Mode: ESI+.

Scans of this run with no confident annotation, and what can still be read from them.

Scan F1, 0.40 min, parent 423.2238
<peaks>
84.081=97 C5H10N+
120.081=82 C8H10N+
129.102=81 C6H13N2O+
130.086=100 C6H12NO2+
147.113=96 C6H15N2O2+
231.113=47 C13H15N2O2+
249.123=37 C13H17N2O3+
294.181=27 C15H24N3O3+
405.214=80 C20H29N4O5+ (H2O lost)
423.226=23 precursor
</peaks>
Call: Tentatively glutamylphenylalanyllysine, NCCCCC(NC(=O)C(Cc1ccccc1)NC(=O)C(N)CCC(=O)O)C(=O)O or a related isomer (C20H30N4O6, [M+H]+). Likely class: Polypeptides. (p = 0.70).
Candidates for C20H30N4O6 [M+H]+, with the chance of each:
0.70 glutamylphenylalanyllysine, NCCCCC(NC(=O)C(Cc1ccccc1)NC(=O)C(N)CCC(=O)O)C(=O)O
0.30 something else

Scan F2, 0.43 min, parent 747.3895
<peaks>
72.081=96 C4H10N+
84.081=61 C5H10N+
86.097=100 C5H12N+
129.102=71 C6H13N2O+
130.086=45 C6H12NO2+
145.061=31 C5H9N2O3+
147.113=49 C6H15N2O2+
185.165=95 C10H21N2O+
262.140=44 C10H20N3O5+
747.387=35 precursor
</peaks>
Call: Tentatively CC(C)CC(NC(=O)C(N)C(C)C)C(=O)NC(CO)C(=O)NCC(=O)NC(CCC(=O)O)C(=O)NC(CC(=O)O)C(=O)NC(CCCCN)C(=O)O or a related isomer (C31H54N8O13, [M+H]+). (p = 0.52).
Candidates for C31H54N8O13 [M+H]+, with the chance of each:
0.33 CC(C)CC(NC(=O)C(N)C(C)C)C(=O)NC(CO)C(=O)NCC(=O)NC(CCC(=O)O)C(=O)NC(CC(=O)O)C(=O)NC(CCCCN)C(=O)O
0.67 something else

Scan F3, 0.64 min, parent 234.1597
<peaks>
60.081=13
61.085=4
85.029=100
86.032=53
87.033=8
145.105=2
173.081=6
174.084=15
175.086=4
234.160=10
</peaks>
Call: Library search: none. Formula: undetermined. By mass alone: 60.081 C3H10N+.

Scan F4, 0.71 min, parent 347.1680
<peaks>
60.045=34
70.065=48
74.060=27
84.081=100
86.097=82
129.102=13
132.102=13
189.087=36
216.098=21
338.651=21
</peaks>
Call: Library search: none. Formula: undetermined. By mass alone: 132.102 C6H14NO2+, 129.102 C6H13N2O+, 86.097 C5H12N+, 84.081 C5H10N+, 74.060 C3H8NO+, 70.065 C4H8N+, 60.045 C2H6NO+. Often a marker: 86.097 (leucine or isoleucine immonium), 84.081 (lysine or pipecolate immonium), 70.065 (proline immonium); isomers are possible.

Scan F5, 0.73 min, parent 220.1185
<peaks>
86.097=25 C5H12N+
90.055=100 C3H8NO2+
90.977=46
113.071=18
116.035=15 C4H6NO3+
116.053=16
172.953=41
184.098=21 C9H14NO3+ (2 H2O lost)
202.108=29 C9H16NO4+ (H2O lost)
220.118=23 precursor
</peaks>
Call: Likely pantothenic acid, CC(C)(CO)C(O)C(=O)NCCC(=O)O (C9H17NO5, [M+H]+). Likely class: Organooxygen compounds. (p = 0.81).
Candidates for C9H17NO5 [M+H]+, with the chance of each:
0.81 pantothenic acid, CC(C)(CO)C(O)C(=O)NCCC(=O)O
0.19 something else

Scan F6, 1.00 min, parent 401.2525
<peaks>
70.066=71 C4H8N+
72.081=25 C4H10N+
84.081=20 C5H10N+
86.097=100 C5H12N+
110.072=19 C5H8N3+
116.071=16 C5H10NO2+
127.087=20 C6H11N2O+
155.082=12 C7H11N2O2+
175.119=59 C6H15N4O2+
401.252=94 precursor
</peaks>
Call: Ion formula probably C17H33N6O5+. (p = 0.57)

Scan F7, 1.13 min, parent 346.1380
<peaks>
70.066=31 C4H8N+
72.081=20 C4H10N+
84.081=6 C5H10N+
86.097=31 C5H12N+
129.102=7 C6H13N2O+
147.113=7 C6H15N2O2+
173.129=19 C8H17N2O2+
199.069=84 C6H12N2NaO4+
304.130=20 C15H18N3O4+ (H3NaO lost)
346.138=100 precursor
</peaks>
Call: Ion C15H21N3NaO5+, likely [M+Na]+ of C15H21N3O5; structure open. This scan alone may not settle the call. (p = 0.83).
Candidates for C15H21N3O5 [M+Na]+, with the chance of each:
0.11 Ser-Ala-Phe, CC(NC(=O)C(N)CO)C(=O)NC(Cc1ccccc1)C(=O)O
0.04 Ala-Ser-Phe, CC(N)C(=O)NC(CO)C(=O)NC(Cc1ccccc1)C(=O)O
0.85 something else

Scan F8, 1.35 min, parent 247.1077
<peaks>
70.066=10 C4H8N+
85.028=42 C4H5O2+
120.081=26 C8H10N+
156.081=100 C11H10N+ (C2H5NO3 lost)
170.060=13 C11H8NO+ (C2H7NO2 lost)
184.076=11 C12H10NO+ (CH5NO2 lost)
188.071=13 C11H10NO2+ (C2H5NO lost)
202.087=10 C12H12NO2+ (CH3NO lost)
224.928=14
229.064=29
</peaks>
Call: Ion formula probably C13H15N2O3+. (p = 0.88)
